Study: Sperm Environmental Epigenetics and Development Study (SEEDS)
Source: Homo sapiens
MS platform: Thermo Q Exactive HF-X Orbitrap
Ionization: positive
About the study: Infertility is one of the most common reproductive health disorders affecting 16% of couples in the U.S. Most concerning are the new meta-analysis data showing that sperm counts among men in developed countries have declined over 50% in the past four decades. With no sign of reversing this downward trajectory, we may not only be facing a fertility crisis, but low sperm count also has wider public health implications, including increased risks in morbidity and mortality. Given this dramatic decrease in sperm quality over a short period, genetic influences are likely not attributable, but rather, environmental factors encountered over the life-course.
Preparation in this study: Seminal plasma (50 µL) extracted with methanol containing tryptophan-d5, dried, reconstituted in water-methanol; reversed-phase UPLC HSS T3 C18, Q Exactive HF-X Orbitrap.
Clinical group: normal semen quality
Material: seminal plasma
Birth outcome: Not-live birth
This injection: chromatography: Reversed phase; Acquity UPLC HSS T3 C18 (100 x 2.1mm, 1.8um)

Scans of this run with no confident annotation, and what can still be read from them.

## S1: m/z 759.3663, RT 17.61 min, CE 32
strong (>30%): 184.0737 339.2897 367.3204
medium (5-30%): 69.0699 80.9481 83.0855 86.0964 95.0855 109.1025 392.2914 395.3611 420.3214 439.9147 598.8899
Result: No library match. No formula scored well. Small ions: 95.0855 C7H11+, 86.0964 C5H12N+, 83.0855 C6H11+, 69.0699 C5H9+. The spectrum may be mixed.

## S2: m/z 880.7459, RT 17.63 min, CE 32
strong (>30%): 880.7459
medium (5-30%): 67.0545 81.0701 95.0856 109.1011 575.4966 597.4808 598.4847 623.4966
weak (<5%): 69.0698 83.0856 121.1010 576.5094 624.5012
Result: Tentative composition C55H100NaO6+.

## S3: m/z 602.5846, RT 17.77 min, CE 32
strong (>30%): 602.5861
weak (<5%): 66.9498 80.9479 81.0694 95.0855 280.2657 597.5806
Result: The ion is C38H77NNaO2+. This ion alone may not settle the call.

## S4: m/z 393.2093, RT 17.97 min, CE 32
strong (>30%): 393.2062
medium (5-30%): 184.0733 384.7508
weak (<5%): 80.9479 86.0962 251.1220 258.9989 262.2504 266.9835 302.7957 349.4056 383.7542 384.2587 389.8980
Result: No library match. No formula scored well. Small ions: 86.0962 C5H12N+.

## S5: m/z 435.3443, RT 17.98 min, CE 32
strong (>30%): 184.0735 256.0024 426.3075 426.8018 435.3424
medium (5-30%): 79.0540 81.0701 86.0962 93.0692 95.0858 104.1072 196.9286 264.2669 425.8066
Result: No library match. No formula scored well. Small ions: 104.1072 C5H14NO+, 95.0858 C7H11+, 86.0962 C5H12N+, 81.0701 C6H9+, 79.0540 C6H7+. The spectrum may be mixed.

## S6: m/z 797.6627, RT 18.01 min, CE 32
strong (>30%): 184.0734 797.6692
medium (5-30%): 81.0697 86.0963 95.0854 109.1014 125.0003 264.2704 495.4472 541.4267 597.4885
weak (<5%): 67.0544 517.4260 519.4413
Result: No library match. No formula scored well. Small ions: 109.1014 C8H13+, 95.0854 C7H11+, 86.0963 C5H12N+, 81.0697 C6H9+.

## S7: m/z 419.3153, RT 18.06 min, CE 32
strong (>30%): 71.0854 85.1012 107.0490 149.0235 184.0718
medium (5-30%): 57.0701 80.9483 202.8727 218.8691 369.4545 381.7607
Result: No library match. Candidate ion formulas, none certain: C26H43O4+ (58% of fragment height). Top candidate: [M+H]+ of C26H42O4. Under C26H43O4+: peaks explained: 149.0235 C8H5O3+, 107.0490 C7H7O+, 85.1012 C6H13+, 71.0854 C5H11+, 57.0701 C4H9+.

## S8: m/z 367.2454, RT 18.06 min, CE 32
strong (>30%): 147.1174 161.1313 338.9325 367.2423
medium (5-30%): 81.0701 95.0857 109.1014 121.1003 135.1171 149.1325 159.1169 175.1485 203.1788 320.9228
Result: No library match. No formula scored well. Small ions: 149.1325 C11H17+, 147.1174 C11H15+, 135.1171 C10H15+, 109.1014 C8H13+, 95.0857 C7H11+. The spectrum may be mixed.

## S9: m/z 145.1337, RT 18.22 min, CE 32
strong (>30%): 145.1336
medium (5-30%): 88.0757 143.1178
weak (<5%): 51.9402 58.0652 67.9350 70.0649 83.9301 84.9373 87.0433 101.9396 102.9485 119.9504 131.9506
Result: [M+H]+ of C7H16N2O, probably 2-(4-methylpiperazin-1-yl)ethanol, CN1CCN(CCO)CC1. The spectrum may be mixed.

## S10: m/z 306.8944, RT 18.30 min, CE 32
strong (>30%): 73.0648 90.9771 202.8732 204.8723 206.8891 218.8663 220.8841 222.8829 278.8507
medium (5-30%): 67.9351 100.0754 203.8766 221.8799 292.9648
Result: Reads as inorganic or metal-containing ion. The spectrum may be mixed.

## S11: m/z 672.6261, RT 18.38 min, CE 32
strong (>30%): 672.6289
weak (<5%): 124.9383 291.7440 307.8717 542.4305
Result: The ion is C42H83NNaO3+. This ion alone may not settle the call.

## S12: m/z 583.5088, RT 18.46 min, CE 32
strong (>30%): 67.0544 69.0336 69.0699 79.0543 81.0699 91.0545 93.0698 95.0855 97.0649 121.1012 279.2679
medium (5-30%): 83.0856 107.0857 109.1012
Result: Tentative composition C39H67O3+.

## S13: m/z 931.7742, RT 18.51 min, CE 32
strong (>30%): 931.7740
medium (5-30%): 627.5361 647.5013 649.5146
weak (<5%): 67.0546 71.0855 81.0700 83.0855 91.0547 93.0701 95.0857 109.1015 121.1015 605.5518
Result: Main product ions: 649.5146 C41H70NaO4+, 647.5013 C41H68NaO4+, 627.5361 C41H71O4+. Tentative composition C59H104NaO6+.

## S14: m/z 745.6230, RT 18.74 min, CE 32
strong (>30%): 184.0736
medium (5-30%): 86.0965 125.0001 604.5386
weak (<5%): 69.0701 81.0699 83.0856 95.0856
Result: Fragments: 184.0736 C5H15NO4P+, 125.0001 C2H6O4P+, 86.0965 C5H12N+. Probably SM 37:1;O2, C42H85N2O6P, as [M+H]+. The spectrum may be mixed.

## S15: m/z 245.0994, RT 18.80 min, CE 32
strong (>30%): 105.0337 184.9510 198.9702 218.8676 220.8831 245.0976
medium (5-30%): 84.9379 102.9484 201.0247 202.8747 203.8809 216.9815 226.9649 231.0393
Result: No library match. No formula scored well. The spectrum may be mixed.

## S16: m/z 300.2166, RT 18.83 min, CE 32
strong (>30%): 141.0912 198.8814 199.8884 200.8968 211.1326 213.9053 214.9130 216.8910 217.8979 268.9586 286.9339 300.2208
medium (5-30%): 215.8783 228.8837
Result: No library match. No formula scored well. Small ions: 141.0912 C8H13O2+. The spectrum may be mixed.

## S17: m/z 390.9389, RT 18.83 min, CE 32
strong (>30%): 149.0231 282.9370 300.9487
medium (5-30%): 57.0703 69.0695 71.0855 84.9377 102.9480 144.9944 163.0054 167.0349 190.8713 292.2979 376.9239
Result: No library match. No formula scored well. Small ions: 71.0855 C5H11+, 69.0695 C5H9+, 57.0703 C4H9+.

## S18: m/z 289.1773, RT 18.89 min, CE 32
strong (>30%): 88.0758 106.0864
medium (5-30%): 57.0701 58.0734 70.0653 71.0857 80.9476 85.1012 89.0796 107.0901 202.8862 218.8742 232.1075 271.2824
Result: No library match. No formula scored well. Small ions: 106.0864 C4H12NO2+, 88.0758 C4H10NO+, 71.0857 C5H11+, 70.0653 C4H8N+, 57.0701 C4H9+. Commonly read as 70.0653 (proline immonium), though other structures fit. The spectrum may be mixed.

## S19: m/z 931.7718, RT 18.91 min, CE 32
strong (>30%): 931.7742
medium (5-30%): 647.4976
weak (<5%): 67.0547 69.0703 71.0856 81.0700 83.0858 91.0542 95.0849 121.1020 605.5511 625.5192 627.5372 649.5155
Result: Fragment formulas: 649.5155 C41H70NaO4+, 627.5372 C41H71O4+, 95.0849 C7H11+, 81.0700 C6H9+. The ion is C59H104NaO6+. Class: Glycerolipids.

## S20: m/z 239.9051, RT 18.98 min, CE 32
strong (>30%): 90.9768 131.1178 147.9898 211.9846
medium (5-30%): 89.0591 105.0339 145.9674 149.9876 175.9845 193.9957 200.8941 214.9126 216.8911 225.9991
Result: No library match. No formula scored well. The spectrum may be mixed.

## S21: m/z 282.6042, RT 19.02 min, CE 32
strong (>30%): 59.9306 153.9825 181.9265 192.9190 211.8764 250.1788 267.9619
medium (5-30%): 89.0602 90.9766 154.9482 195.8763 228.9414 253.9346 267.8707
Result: Reads as inorganic or metal-containing ion. The spectrum may be mixed.

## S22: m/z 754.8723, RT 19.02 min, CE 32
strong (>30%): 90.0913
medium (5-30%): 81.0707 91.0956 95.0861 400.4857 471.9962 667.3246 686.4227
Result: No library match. No formula scored well. Small ions: 95.0861 C7H11+, 90.0913 C4H12NO+.

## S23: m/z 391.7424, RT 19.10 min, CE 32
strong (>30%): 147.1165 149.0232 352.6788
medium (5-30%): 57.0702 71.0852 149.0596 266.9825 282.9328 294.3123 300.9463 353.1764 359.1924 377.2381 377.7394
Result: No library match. No formula scored well. Small ions: 147.1165 C11H15+, 71.0852 C5H11+, 57.0702 C4H9+. The spectrum may be mixed.

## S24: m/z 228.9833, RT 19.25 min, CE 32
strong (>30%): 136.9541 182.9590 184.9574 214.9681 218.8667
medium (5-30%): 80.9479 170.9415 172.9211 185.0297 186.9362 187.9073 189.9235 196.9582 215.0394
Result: Reads as inorganic or metal-containing ion. The spectrum may be mixed.

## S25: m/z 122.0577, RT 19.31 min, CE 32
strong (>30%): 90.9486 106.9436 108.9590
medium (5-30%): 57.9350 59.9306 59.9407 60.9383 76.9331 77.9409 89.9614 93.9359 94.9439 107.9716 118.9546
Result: Reads as inorganic or metal-containing ion. The spectrum may be mixed.

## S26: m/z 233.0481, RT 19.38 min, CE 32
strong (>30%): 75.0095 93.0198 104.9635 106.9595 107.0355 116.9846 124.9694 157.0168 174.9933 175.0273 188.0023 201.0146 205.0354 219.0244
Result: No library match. No formula scored well. Small ions: 107.0355 C4H3N4+. The spectrum may be mixed.

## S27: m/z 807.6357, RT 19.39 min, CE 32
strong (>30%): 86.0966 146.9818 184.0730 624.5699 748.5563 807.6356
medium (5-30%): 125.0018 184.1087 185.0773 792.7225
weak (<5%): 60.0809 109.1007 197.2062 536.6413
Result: Fragment formulas: 146.9818 C2H5NaO4P+, 109.1007 C8H13+, 86.0966 C5H12N+. Tentative composition C45H89N2NaO6P+.

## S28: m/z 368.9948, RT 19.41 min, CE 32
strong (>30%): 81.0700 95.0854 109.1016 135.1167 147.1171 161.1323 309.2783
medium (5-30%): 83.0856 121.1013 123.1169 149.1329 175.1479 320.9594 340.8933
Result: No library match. No formula scored well. Small ions: 161.1323 C12H17+, 147.1171 C11H15+, 135.1167 C10H15+, 109.1016 C8H13+, 95.0854 C7H11+. The spectrum may be mixed.

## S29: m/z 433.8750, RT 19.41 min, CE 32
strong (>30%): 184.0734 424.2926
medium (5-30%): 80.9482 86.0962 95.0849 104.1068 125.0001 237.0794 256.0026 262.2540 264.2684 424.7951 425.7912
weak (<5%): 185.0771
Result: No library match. No formula scored well. Small ions: 104.1068 C5H14NO+, 86.0962 C5H12N+.
